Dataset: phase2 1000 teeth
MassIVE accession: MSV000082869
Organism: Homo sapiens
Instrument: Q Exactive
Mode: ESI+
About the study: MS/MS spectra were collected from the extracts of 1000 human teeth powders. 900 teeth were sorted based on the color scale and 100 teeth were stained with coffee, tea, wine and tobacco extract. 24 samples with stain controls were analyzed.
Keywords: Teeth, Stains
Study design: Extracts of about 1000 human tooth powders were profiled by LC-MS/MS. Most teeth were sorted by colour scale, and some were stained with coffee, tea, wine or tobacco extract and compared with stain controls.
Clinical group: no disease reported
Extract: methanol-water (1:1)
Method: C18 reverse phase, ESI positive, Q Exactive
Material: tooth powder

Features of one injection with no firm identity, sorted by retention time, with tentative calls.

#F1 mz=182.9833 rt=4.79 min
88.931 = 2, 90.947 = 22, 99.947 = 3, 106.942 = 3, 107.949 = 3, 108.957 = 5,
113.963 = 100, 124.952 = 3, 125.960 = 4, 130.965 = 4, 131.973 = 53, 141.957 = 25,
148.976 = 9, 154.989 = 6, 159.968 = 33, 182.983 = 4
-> Reads as inorganic or metal-containing ion.

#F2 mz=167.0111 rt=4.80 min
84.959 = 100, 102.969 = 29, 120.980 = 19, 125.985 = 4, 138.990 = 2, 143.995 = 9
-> Reads as inorganic or metal-containing ion.

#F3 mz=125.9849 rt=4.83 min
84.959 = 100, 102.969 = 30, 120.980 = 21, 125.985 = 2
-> Probably not a sample metabolite as such: calcium adduct ion, CaC3H4NO2+.

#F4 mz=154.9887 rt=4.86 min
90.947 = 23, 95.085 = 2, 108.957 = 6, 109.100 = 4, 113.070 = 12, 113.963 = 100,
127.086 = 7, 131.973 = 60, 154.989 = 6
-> Reads as inorganic or metal-containing ion.

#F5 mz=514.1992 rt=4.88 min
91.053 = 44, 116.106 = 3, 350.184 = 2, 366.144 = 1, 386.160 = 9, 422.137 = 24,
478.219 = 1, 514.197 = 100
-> Low-mass fragments fit 91.053 C7H7+. Formula candidates: C26H32N3O6S+ 0.12. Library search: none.

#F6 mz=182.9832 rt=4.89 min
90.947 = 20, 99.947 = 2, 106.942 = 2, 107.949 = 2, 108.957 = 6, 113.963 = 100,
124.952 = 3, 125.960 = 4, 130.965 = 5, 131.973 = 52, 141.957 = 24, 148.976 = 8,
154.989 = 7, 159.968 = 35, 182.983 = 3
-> Reads as inorganic or metal-containing ion.

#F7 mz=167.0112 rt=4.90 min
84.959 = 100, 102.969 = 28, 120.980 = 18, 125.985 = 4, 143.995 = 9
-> Reads as inorganic or metal-containing ion.

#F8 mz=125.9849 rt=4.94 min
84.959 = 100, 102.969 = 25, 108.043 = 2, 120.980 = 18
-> Probably not a sample metabolite as such: calcium adduct ion, CaC3H4NO2+.

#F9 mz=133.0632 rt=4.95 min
79.054 = 17 = C6H7+ loss of C3H2O, 88.021 = 2, 89.001 = 2, 95.048 = 1, 103.053 = 7 = C8H7+ loss of CH2O, 105.069 = 55 = C8H9+ loss of CO,
123.079 = 23, 133.064 = 100 = C9H9O+ (precursor)
-> Likely formula C9H8O ([M+H]+, ion C9H9O+).

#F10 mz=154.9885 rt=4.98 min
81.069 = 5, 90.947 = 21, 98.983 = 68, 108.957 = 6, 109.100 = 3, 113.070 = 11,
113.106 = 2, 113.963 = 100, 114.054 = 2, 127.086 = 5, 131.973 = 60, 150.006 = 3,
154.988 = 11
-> Reads as inorganic or metal-containing ion.

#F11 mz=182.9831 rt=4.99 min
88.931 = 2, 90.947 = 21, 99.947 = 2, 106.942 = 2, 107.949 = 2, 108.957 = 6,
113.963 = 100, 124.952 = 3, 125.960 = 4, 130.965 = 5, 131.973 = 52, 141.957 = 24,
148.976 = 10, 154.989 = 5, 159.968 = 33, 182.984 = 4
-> Reads as inorganic or metal-containing ion.

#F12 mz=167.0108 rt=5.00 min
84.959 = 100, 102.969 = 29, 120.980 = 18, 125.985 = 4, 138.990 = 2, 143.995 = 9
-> Probably not a sample metabolite as such: calcium adduct ion, CaC3H8N2O2Na+.

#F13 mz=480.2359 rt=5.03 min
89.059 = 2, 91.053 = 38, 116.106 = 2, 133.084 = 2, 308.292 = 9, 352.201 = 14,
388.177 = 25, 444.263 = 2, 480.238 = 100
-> Low-mass fragments fit 91.053 C7H7+, 89.059 C4H9O2+. No formula scored well. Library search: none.

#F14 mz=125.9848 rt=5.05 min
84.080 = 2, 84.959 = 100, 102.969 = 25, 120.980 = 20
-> Probably not a sample metabolite as such: calcium adduct ion, CaC3H4NO2+.

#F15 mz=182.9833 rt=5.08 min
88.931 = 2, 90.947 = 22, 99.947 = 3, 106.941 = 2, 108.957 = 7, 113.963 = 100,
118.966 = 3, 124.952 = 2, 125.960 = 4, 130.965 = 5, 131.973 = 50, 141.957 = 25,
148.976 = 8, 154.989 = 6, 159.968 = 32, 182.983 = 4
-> Probably not a sample metabolite as such: iron adduct ion, FeC5H7N2O2+.

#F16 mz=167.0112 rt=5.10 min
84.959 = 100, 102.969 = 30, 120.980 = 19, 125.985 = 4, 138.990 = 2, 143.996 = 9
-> Reads as inorganic or metal-containing ion.

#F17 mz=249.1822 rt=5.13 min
137.058 = 12 = C8H9O2+, 193.120 = 73 = C12H17O2+ from *c1cc(C(C)=O)cc(C(C)(C)C)c1O, 249.182 = 100 = C16H25O2+ (precursor)
-> Likely 3',5'-Bis(tert-butyl)-4'-hydroxyacetophenone, CC(=O)c1cc(C(C)(C)C)c(O)c(C(C)(C)C)c1 (C16H24O2, [M+H]+).
Structure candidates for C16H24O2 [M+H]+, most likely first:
3',5'-Bis(tert-butyl)-4'-hydroxyacetophenone, CC(=O)c1cc(C(C)(C)C)c(O)c(C(C)(C)C)c1, p=86%
1-(3,5-dibutyl-4-hydroxyphenyl)ethanone, CCCCc1cc(C(C)=O)cc(CCCC)c1O, p=4%
other, p=10%

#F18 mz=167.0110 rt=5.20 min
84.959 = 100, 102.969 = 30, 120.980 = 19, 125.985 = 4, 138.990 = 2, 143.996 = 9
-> Reads as inorganic or metal-containing ion.

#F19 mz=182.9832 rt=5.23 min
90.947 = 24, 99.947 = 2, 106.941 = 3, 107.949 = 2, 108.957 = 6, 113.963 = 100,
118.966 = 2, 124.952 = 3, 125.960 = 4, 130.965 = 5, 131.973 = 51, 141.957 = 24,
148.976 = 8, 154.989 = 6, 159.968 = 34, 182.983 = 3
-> Reads as inorganic or metal-containing ion.
